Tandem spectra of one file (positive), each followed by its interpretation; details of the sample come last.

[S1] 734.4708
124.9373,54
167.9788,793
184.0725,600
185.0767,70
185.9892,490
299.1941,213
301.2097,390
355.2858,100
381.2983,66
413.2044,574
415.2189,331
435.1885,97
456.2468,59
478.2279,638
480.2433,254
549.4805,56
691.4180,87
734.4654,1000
Formula candidates: C41H65N3NaO7+, score 0.09. Eluted at 13.9 min.

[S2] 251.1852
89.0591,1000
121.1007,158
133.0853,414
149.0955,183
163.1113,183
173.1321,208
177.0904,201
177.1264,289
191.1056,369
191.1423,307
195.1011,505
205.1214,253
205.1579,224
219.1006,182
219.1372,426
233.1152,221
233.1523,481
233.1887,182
Tentatively Tetraethyleneglycol monobutyl ether, CCCCOCCOCCOCCOCCO or a related isomer (C12H26O5, [M+H]+). Eluted at 15.1 min.

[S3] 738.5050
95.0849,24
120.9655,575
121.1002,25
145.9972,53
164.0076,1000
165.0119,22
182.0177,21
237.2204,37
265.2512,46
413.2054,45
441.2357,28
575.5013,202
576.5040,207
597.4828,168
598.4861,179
A weak lead: PE 34:2, C39H74NO8P, [M+Na]+. A better scan would help confirm this. Estimated probability 0.67. Eluted at 13.9 min.
Peak formulas, by exact mass: 145.9972 C2H6NNaO3P+; 164.0076 C2H8NNaO4P+; 265.2512 C18H33O+; 575.5013 C37H67O4+

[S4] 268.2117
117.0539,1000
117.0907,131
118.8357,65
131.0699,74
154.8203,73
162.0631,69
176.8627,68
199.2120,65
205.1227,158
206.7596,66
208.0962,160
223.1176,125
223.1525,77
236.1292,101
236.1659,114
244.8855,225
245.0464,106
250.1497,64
Tentative composition C12H30NO5+. The call may need more than this one scan. Estimated probability 0.59. Eluted at 15.0 min.
Peak formulas, by exact mass: 117.0539 C5H9O3+; 117.0907 C6H13O2+; 131.0699 C6H11O3+; 223.1525 C10H23O5+ loss of C2H7N

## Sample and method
Source given for the study: environmental samples
Acquired on: LTQ Orbitrap Elite
Run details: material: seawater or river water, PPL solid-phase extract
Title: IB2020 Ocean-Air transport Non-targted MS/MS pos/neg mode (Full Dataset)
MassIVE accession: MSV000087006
